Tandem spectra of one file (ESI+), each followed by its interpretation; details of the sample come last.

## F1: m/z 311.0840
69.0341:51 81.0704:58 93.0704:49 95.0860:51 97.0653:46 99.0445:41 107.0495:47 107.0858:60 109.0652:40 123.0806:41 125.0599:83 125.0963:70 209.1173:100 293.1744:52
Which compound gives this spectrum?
[M+H]+ of C12H14N4O4S; probably Sulfadimethoxine, COc1cc(NS(=O)(=O)c2ccc(N)cc2)nc(OC)n1 or a near isomer. A better scan would help confirm this. Elutes at 217 s.
Structure candidates for C12H14N4O4S [M+H]+, most likely first: Sulfadimethoxine, COc1cc(NS(=O)(=O)c2ccc(N)cc2)nc(OC)n1, p=31%; Sulfadoxine, COc1ncnc(NS(=O)(=O)c2ccc(N)cc2)c1OC, p=6%; sulphamoprine, COc1cc(OC)nc(NS(=O)(=O)c2ccc(N)cc2)n1, p=5%; other, p=58%
Annotated peaks: 209.1173 = C10H15N3O2+•; 125.0963 = C8H13O+; 125.0599 = C7H9O2+; 123.0806 = C8H11O+; 109.0652 = C7H9O+; 107.0858 = C8H11+; 107.0495 = C7H7O+; 99.0445 = C5H7O2+; 97.0653 = C6H9O+; 95.0860 = C7H11+; 93.0704 = C7H9+; 81.0704 = C6H9+; 69.0341 = C4H5O+

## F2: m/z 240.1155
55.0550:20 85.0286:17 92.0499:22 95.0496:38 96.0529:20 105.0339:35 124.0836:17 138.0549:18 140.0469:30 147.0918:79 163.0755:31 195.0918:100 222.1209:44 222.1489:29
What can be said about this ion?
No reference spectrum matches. No formula scored well. By mass alone: 147.0918 C9H11N2+, 92.0499 C6H6N+, 55.0550 C4H7+. Elutes at 217 s.

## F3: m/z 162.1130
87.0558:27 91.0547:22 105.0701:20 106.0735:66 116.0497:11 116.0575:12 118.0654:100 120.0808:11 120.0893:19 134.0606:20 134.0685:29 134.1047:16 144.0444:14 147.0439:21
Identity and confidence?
Composition C7H16NO3+; not identified further. Much of the strong signal is not assigned to this ion. Elutes at 217 s.

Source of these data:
Source given for the study: chemicals
Acquired on: Q Exactive Plus
Preparation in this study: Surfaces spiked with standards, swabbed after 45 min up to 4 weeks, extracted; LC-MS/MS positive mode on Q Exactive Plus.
Time: 45 min
Setting: Bench surface
Dose: 50 uM
Material: carnitine
Data set: Swabbing Project Massive Documents data
